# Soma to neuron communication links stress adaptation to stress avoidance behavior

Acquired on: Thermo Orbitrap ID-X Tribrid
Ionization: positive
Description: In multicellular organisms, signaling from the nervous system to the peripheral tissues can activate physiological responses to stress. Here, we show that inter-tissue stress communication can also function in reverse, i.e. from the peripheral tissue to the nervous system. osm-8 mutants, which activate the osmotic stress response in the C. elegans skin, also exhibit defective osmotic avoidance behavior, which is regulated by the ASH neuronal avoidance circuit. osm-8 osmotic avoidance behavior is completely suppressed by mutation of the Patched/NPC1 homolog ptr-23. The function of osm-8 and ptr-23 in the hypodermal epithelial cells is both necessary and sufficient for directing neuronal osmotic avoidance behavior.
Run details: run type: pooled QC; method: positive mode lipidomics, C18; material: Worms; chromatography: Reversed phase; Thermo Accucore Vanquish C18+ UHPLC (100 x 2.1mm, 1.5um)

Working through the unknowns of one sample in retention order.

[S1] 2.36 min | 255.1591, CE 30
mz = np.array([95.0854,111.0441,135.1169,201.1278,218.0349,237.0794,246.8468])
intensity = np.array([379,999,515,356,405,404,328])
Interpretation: Best ion formula, uncertain: C14H23O4+. Estimated probability 0.60. The spectrum may be mixed.
Peak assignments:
m/z 201.1278 C14H17O+ loss of 3 H2O
m/z 135.1169 C10H15+ loss of C4H8O4
m/z 111.0441 C6H7O2+ loss of C8H16O2
m/z 95.0854 C7H11+ loss of C7H12O4

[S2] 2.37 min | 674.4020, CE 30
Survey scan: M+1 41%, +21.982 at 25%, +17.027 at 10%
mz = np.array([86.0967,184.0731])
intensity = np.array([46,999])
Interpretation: Likely the lipid PS 28:3 (C34H60NO10P, [M+H]+). A better scan would help confirm this. Estimated probability 0.77.
Peak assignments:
m/z 184.0731 C5H15NO4P+
m/z 86.0967 C5H12N+

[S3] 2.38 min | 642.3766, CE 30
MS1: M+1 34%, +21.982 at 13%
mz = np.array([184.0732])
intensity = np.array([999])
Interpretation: Best ion formula, uncertain: C33H57NO9P+.
Peak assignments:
m/z 184.0732 C5H15NO4P+

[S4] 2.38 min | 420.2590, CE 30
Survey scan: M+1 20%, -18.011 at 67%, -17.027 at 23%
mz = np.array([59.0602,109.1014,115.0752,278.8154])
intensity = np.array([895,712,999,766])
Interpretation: Best ion formula, uncertain: C20H38NO8+. A better scan would help confirm this. Estimated probability 0.88.
Peak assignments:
m/z 115.0752 C6H11O2+
m/z 109.1014 C8H13+

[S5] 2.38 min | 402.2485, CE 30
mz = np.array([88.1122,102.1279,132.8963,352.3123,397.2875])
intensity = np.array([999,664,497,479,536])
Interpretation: Best ion formula, uncertain: C20H36NO7+. A better scan would help confirm this. Estimated probability 0.80. The spectrum may be mixed.
Peak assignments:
m/z 102.1279 C6H16N+
m/z 88.1122 C5H14N+

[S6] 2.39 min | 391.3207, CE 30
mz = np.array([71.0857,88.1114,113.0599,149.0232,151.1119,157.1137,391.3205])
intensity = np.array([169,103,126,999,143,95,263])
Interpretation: Ion formula C25H43O3+; adduct and structure open. A better scan would help confirm this. The spectrum may be mixed.

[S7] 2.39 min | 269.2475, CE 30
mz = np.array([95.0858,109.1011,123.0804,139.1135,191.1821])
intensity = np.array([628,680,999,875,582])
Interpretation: Best ion formula, uncertain: C17H33O2+. Estimated probability 0.85. The spectrum may be mixed.
Peak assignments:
m/z 123.0804 C8H11O+ loss of C9H22O
m/z 109.1011 C8H13+ loss of C9H20O2
m/z 95.0858 C7H11+ loss of C10H22O2

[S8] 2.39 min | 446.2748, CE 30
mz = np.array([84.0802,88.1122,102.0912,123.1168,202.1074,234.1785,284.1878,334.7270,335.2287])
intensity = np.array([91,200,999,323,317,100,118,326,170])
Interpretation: Small ions: 123.1168 C9H15+, 102.0912 C5H12NO+, 88.1122 C5H14N+, 84.0802 C5H10N+. The spectrum may be mixed.

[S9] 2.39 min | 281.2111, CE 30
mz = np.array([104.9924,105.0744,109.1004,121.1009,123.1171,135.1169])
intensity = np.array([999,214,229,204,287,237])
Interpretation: Best ion formula, uncertain: C17H29O3+. This spectrum alone may not be enough to confirm it. Some main peaks are unassigned, so the spectrum may be mixed. The spectrum may be mixed.

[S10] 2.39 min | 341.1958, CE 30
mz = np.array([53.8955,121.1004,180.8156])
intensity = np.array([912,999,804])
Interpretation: Best ion formula, uncertain: C18H29O6+. A better scan would help confirm this. The spectrum may be mixed.

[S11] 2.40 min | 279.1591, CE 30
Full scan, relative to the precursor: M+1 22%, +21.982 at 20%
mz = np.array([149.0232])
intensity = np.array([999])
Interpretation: Ion C16H23O4+, likely [M+H]+ of C16H22O4; structure open. Estimated probability 0.98.
Candidates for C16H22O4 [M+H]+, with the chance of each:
Dibutyl phthalate, CCCCOC(=O)c1ccccc1C(=O)OCCCC (0.30)
Diisobutyl phthalate, CC(C)COC(=O)c1ccccc1C(=O)OCC(C)C (0.08)
not listed (0.62)
Peak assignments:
m/z 149.0232 C8H5O3+ loss of C8H18O

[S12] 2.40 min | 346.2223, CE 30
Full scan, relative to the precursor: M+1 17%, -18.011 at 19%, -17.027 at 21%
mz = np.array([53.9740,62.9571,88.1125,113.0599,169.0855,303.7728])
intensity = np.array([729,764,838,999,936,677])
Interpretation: Best ion formula, uncertain: C17H32NO6+. Estimated probability 0.69.
Peak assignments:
m/z 169.0855 C9H13O3+ loss of C8H19NO3
m/z 113.0599 C6H9O2+
m/z 88.1125 C5H14N+

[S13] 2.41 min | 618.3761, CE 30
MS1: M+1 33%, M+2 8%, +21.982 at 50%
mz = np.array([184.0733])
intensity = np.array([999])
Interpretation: Best ion formula, uncertain: C31H57NO9P+.
Peak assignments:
m/z 184.0733 C5H15NO4P+

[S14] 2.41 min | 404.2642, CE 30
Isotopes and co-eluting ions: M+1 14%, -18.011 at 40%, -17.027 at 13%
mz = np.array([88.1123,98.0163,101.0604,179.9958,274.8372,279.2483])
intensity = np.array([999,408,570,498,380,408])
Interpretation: Best ion formula, uncertain: C20H38NO7+. A better scan would help confirm this.

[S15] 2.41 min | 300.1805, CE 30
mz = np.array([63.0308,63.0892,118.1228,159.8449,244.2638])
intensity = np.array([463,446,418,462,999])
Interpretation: Best ion formula, uncertain: C15H26NO5+. A better scan would help confirm this. The spectrum may be mixed.

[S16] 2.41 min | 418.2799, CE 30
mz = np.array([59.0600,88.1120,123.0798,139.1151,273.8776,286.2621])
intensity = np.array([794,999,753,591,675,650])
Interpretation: Ion formula C21H40NO7+; adduct and structure open. A better scan would help confirm this. Some main peaks are unassigned, so the spectrum may be mixed. The spectrum may be mixed.

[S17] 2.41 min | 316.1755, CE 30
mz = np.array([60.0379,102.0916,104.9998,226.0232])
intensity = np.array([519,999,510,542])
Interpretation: Best ion formula, uncertain: C15H26NO6+. A better scan would help confirm this. The spectrum may be mixed.

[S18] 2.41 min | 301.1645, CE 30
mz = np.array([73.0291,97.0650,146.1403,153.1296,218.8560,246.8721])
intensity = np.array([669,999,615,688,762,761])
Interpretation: Best ion formula, uncertain: C15H25O6+. This ion alone may not settle the call. The spectrum may be mixed.

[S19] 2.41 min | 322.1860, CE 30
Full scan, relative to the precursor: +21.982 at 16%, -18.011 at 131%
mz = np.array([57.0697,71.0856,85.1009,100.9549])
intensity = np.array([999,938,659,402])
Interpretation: Best ion formula, uncertain: C14H28NO7+. This ion alone may not settle the call. Estimated probability 0.82.
Peak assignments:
m/z 85.1009 C6H13+
m/z 71.0856 C5H11+
m/z 57.0697 C4H9+

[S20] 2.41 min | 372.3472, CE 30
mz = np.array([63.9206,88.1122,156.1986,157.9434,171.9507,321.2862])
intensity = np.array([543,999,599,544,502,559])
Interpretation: Best ion formula, uncertain: C22H46NO3+. Some main peaks are unassigned, so the spectrum may be mixed. The spectrum may be mixed.

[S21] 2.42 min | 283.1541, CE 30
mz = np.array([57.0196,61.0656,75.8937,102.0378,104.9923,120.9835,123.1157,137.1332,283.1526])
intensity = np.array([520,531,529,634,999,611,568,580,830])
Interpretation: Best ion formula, uncertain: C15H23O5+. A better scan would help confirm this. The spectrum may be mixed.

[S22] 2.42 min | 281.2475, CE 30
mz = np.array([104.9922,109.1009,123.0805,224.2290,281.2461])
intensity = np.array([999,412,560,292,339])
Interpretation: Best ion formula, uncertain: C18H33O2+. A better scan would help confirm this. The spectrum may be mixed.

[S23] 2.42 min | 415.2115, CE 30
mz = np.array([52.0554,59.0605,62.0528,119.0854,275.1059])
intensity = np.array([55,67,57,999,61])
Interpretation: Best ion formula, uncertain: C24H31O6+. Estimated probability 0.85. The spectrum may be mixed.
Candidates, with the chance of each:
Schizandrin, COc1cc2c(c(OC)c1OC)-c1c(cc(OC)c(OC)c1OC)CC(C)(O)C(C)C2 as [M+H-H2O]+ (0.26)
Dimethyldibenzylidene sorbitol, Cc1ccc(C2OC3COC(c4ccc(C)c(C)c4)OC3C(C(O)CO)O2)cc1C as [M+H]+ (0.05)
CCc1ccc(C2OC3COC(c4ccc(CC)cc4)OC3C(C(O)CO)O2)cc1 as [M+H]+ (0.04)
not listed (0.65)
Peak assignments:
m/z 119.0854 C9H11+

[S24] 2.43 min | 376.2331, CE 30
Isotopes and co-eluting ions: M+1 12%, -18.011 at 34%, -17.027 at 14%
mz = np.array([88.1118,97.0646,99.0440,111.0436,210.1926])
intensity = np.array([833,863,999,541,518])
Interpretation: Best ion formula, uncertain: C18H34NO7+. A better scan would help confirm this. Estimated probability 0.87.
Peak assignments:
m/z 111.0436 C6H7O2+
m/z 99.0440 C5H7O2+
m/z 97.0646 C6H9O+
m/z 88.1118 C5H14N+

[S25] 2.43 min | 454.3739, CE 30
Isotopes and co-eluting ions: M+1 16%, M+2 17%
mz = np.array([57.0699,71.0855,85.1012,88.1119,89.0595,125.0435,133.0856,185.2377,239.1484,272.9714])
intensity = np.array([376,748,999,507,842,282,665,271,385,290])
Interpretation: Best ion formula, uncertain: C23H52NO7+. Estimated probability 0.80.
Peak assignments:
m/z 239.1484 C10H23O6+
m/z 133.0856 C6H13O3+
m/z 125.0435 C3H9O5+
m/z 89.0595 C4H9O2+
m/z 85.1012 C6H13+
m/z 71.0855 C5H11+
m/z 57.0699 C4H9+
